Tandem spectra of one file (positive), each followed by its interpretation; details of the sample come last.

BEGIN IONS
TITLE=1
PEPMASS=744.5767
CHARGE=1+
83.0861 5 C6H11+
85.1017 17 C6H13+
87.0445 27 C4H7O2+
89.0602 100 C4H9O2+
90.0635 5
97.1015 8 C7H13+
107.0707 2
111.1170 3
115.1119 4
117.0911 14 C6H13O2+
131.0704 4 C6H11O3+
133.0859 55
134.0893 4
173.1537 4 C10H21O2+
175.0962 2
177.1119 19 C8H17O4+
221.1380 3
285.2782 4
329.3046 2
447.3470 5
699.5234 2
744.5824 19 C38H82NO12+ (precursor)
END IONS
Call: [M+NH4]+ of C38H78O12; a weak lead is CCCCCCCCCCCCCCCCOCCOCCOCCOCCOCCOCCOCCOCCOCCOCCOCCO or something close to it. Likely class: Organooxygen compounds. Confidence 0.61. Elutes at 345 s.
Possible structures for C38H78O12 [M+NH4]+ (probability): 61% CCCCCCCCCCCCCCCCOCCOCCOCCOCCOCCOCCOCCOCCOCCOCCOCCO; 39% not listed

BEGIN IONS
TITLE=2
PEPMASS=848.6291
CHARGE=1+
83.0860 4
85.1016 15 C6H13+
87.0445 15 C4H7O2+
89.0601 100 C4H9O2+
90.0634 5
97.1015 5 C7H13+
111.1169 3
117.0911 11 C6H13O2+
131.0703 4 C6H11O3+
133.0858 54
134.0892 3
161.1170 2
175.0962 3
177.1119 19 C8H17O4+
221.1380 4
285.2781 5 C18H37O2+
329.3044 3
848.6284 4 C42H90NO15+ (precursor)
END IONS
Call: Likely formula C42H86O15 ([M+NH4]+, ion C42H90NO15+). Likely class: Organooxygen compounds. Confidence 0.78. Elutes at 343 s.
Possible structures for C42H86O15 [M+NH4]+ (probability): 47% CCCCCCCCCCCCCCOCCOCCOCCOCCOCCOCCOCCOCCOCCOCCOCCOCCOCCOCCO; 53% not listed

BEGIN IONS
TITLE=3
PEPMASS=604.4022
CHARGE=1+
81.0704 9 C6H9+
83.0860 10 C6H11+
85.1016 25 C6H13+
89.0601 100 C4H9O2+
95.0859 12 C7H11+
97.1015 10 C7H13+
101.0600 21 C5H9O2+
111.0443 30 C6H7O2+
129.0546 22 C6H9O3+
133.0858 60
147.0652 10 C6H11O4+
177.1119 21 C8H17O4+
185.0806 61 C9H13O4+
203.0910 24 C9H15O5+
313.2732 29 C19H37O3+
327.2007 13 C14H31O8+
331.1381 13 C15H23O8+
441.3203 85 C25H45O6+
442.3232 27
455.3357 10 C26H47O6+
509.4041 55
526.4304 22
END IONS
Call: Tentative composition C31H58NO10+. Elutes at 346 s.

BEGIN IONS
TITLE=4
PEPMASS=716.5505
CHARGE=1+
83.0860 4 C6H11+
85.1017 16 C6H13+
87.0445 9 C4H7O2+
89.0601 100 C4H9O2+
90.0634 4
97.1015 5 C7H13+
99.1171 3
111.1170 3
117.0911 9 C6H13O2+
131.0703 3
133.0859 57
134.0892 4
161.1170 2
175.0964 2
177.1119 20 C8H17O4+
221.1379 4
285.2783 6 C18H37O2+
329.3043 4
699.5237 4
716.5497 4 C36H78NO12+ (precursor)
END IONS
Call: [M+NH4]+ of C36H74O12; a weak lead is CCCCCCCCCCCCCCOCCOCCOCCOCCOCCOCCOCCOCCOCCOCCOCCO or something close to it. Likely class: Organooxygen compounds. Confidence 0.69. Elutes at 345 s.
Possible structures for C36H74O12 [M+NH4]+ (probability): 69% CCCCCCCCCCCCCCOCCOCCOCCOCCOCCOCCOCCOCCOCCOCCOCCO; 31% not listed

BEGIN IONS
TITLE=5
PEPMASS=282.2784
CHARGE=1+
81.0704 29 C6H9+
83.0860 51 C6H11+
85.1017 11 C6H13+
93.0703 11 C7H9+
95.0859 34 C7H11+
97.0651 14 C6H9O+
97.1015 51 C7H13+
100.0760 17 C5H10NO+
107.0858 13 C8H11+
109.1014 20 C8H13+
111.0807 17 C7H11O+
111.1170 24 C8H15+
114.0915 17 C6H12NO+
121.1013 24 C9H13+
123.1168 11 C9H15+
125.0961 13 C8H13O+
135.1167 28 C10H15+
149.1323 21 C11H17+
163.1479 12
247.2417 37 C18H31+
265.2520 32 C18H33O+
282.2787 100 C18H36NO+ (precursor)
END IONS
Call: Tentatively the lipid FA 18:1 amide (C18H35NO, [M+H]+). Confidence 0.64. Elutes at 344 s.

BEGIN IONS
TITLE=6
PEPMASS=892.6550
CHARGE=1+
83.0860 4
85.1016 16 C6H13+
87.0445 16 C4H7O2+
89.0601 100 C4H9O2+
90.0634 4
97.1015 5 C7H13+
111.1171 3
117.0911 12 C6H13O2+
131.0703 5 C6H11O3+
133.0858 52
134.0891 3
161.1171 3
175.0962 3
177.1119 16 C8H17O4+
221.1380 3
285.2783 4 C18H37O2+
329.3044 3
892.6552 3 C44H94NO16+ (precursor)
END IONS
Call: [M+NH4]+ of C44H90O16; a weak lead is CCCCCCCCCCCCCCOCCOCCOCCOCCOCCOCCOCCOCCOCCOCCOCCOCCOCCOCCOCCO or something close to it. Confidence 0.52. Elutes at 343 s.
Possible structures for C44H90O16 [M+NH4]+ (probability): 33% CCCCCCCCCCCCCCOCCOCCOCCOCCOCCOCCOCCOCCOCCOCCOCCOCCOCCOCCOCCO; 67% not listed

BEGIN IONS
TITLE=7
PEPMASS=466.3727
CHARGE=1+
83.0860 3
85.1017 15 C6H13+
87.0445 100 C4H7O2+
88.0478 5
89.0601 50
97.1014 4
103.0393 25 C4H7O3+
103.0757 15 C5H11O2+
121.0860 4 C5H13O3+
131.0703 5 C6H11O3+
133.0858 27
147.0648 3
151.0962 2
167.9934 15
177.1122 6
207.1224 5 C9H19O5+
239.1488 5 C10H23O6+
253.1277 4
283.1748 3
447.3452 3
449.3385 3
451.3618 5
END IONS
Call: Tentative composition C24H52NO7+. Confidence 0.52. Elutes at 346 s.
Possible structures for C24H48O7 [M+NH4]+ (probability): 31% CCCCCCCCCCCCCCOCCOCCOCCOCCOCC(=O)O; 69% not listed

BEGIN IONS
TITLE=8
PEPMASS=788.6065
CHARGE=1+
85.1016 3
87.0445 6 C4H7O2+
89.0601 17 C4H9O2+
97.1015 4 C7H13+
101.0963 11 C6H13O+
115.0755 5 C6H11O2+
115.1119 64 C7H15O+
116.1152 4
117.0911 39 C6H13O2+
118.0944 2
133.0858 9
159.1378 3
173.1534 100 C10H21O2+
174.1567 11
175.1326 7 C9H19O3+
177.1119 3
231.1950 11 C13H27O3+
232.1987 2
233.1740 3
447.3459 7
788.6071 5 C40H86NO13+ (precursor)
END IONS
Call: Likely formula C40H82O13 ([M+NH4]+, ion C40H86NO13+). Likely class: Organooxygen compounds. Confidence 0.87. Elutes at 345 s.
Possible structures for C40H82O13 [M+NH4]+ (probability): 49% CCCCOCC(C)OCC(C)OCC(C)OCC(C)OCC(C)OCC(C)OCC(C)OCC(C)OCC(C)OCC(C)OCC(C)OCC(C)O; 15% CCCCOC(C)COC(C)COC(C)COC(C)COC(C)COC(C)COC(C)COC(C)COC(C)COC(C)COC(C)COC(C)CO; 36% not listed

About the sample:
Listed for the study as a whole: Homo sapiens, environmental samples
Mass spectrometer: Orbitrap (Q-Exactive)
Preparation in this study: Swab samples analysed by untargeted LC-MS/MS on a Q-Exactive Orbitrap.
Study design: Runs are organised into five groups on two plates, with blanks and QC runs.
Material: swab
